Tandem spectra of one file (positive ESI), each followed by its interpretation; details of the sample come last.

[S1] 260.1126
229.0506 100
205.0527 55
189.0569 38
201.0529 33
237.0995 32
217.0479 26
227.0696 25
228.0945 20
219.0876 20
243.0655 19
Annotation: Probably not a sample metabolite as such: calcium adduct ion, CaC11H24O2S+. Confidence 0.57. Observed at 8.9 min.

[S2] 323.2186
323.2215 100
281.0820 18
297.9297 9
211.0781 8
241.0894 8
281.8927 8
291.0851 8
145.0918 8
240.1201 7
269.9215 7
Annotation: Ion formula probably C17H32NaO4+. Another ion of the same compound would help confirm this. Observed at 9.2 min.

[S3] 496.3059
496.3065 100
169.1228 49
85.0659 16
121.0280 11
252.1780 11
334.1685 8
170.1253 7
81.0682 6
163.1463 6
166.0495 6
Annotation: By mass alone: 85.0659 C5H9O+. Formula: undetermined. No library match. Observed at 9.2 min.

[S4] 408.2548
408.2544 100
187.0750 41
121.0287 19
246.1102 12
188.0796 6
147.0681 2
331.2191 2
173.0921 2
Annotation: Ion formula probably C26H34NO3+. A better scan would help confirm this. Confidence 0.80. Observed at 9.2 min.
Peak assignments: 408.2544: C26H34NO3+ (precursor) | 187.0750: C12H11O2+ | 121.0287: C7H5O2+

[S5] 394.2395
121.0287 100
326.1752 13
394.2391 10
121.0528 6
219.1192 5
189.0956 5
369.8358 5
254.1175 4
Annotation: Tentative formulas, best first: C25H32NO3+ (score 0.43, explains 56%). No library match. Observed at 9.7 min.

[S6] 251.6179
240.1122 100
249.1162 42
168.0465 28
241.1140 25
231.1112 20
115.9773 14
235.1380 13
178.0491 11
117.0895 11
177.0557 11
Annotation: Formula: undetermined. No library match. Observed at 9.9 min.

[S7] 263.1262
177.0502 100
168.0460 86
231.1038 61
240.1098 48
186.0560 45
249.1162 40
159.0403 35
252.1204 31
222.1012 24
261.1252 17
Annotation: Ion formula probably C15H19O4+. Another ion of the same compound would help confirm this. Much of the strong signal is not assigned to this ion. Observed at 10.0 min.

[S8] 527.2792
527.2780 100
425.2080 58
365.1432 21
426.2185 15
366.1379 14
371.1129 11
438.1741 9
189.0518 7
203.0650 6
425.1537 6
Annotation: Formula: undetermined. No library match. Observed at 10.3 min.

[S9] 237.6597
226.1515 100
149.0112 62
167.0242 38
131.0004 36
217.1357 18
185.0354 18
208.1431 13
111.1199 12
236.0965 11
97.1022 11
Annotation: Formula: undetermined. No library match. Observed at 10.4 min.

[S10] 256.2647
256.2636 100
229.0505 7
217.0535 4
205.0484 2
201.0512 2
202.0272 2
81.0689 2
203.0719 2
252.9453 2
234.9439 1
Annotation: Ion formula probably C16H34NO+. A better scan would help confirm this. Observed at 10.5 min.

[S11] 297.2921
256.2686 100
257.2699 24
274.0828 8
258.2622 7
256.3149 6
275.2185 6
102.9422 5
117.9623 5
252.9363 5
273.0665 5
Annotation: Ion formula probably C18H37N2O+. A better scan would help confirm this. Much of the strong signal is not assigned to this ion. Observed at 10.6 min.

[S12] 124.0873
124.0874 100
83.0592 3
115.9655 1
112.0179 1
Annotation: Ion formula probably C6H10N3+. Confidence 0.87. Observed at 12.1 min.
Peak assignments: 124.0874: C6H10N3+ (precursor) | 83.0592: C4H7N2+

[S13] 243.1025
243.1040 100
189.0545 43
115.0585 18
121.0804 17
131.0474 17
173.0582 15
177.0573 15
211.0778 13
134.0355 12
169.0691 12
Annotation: Ion formula probably C15H15O3+. Observed at 12.1 min.

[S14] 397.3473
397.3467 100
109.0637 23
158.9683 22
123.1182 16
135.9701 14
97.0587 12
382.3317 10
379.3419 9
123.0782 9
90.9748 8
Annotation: Ion formula probably C28H45O+. Observed at 12.5 min.

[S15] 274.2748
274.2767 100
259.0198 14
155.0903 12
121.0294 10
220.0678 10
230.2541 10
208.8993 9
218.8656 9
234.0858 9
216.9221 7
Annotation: Ion formula probably C16H36NO2+. A better scan would help confirm this. Observed at 12.8 min.

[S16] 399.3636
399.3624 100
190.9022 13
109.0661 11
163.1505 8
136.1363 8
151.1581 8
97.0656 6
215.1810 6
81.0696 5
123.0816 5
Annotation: By mass alone: 109.0661 C7H9O+. Formula: undetermined. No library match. Observed at 13.2 min.

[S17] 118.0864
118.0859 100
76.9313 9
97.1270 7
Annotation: Ion formula probably C5H12NO2+. A better scan would help confirm this. Observed at 13.3 min.

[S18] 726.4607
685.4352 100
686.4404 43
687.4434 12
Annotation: Tentative formulas, best first: C35H68NO14+ (score 0.08, explains 83%). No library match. Observed at 14.3 min.

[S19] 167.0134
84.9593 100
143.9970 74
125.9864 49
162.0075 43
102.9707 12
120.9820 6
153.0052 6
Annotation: Reads as inorganic or metal-containing ion. Confidence 0.80. Observed at 14.7 min.

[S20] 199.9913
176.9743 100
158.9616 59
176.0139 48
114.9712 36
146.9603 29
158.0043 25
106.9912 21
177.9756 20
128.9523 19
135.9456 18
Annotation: Reads as inorganic or metal-containing ion. Confidence 0.80. Observed at 14.9 min.

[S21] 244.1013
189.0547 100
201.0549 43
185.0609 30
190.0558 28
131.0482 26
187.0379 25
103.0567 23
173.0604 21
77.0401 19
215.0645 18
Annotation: Formula: undetermined. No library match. Observed at 15.0 min.

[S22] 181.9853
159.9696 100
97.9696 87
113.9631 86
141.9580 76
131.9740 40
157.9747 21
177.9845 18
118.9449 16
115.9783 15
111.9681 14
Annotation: Reads as inorganic or metal-containing ion. Confidence 0.80. Observed at 15.0 min.

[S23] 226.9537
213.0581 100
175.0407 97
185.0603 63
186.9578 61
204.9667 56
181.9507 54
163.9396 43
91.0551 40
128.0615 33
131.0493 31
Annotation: Formula: undetermined. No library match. Observed at 15.0 min.

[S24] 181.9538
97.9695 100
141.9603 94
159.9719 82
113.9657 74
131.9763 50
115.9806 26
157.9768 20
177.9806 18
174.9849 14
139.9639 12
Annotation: Reads as inorganic or metal-containing ion. Confidence 0.80. Observed at 15.0 min.

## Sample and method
Sample origin: Citrus sinensis
Mass spectrometer: maXis 4G
Preparation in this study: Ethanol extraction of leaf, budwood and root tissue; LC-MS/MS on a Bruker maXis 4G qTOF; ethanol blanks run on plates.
Run details: setting: orchard grove; health: Sick; genotype: rootstock Sour Orange; extract: ethanol; material: Roots; strain: Parson Brown scion; disease rating: 3.5
Dataset: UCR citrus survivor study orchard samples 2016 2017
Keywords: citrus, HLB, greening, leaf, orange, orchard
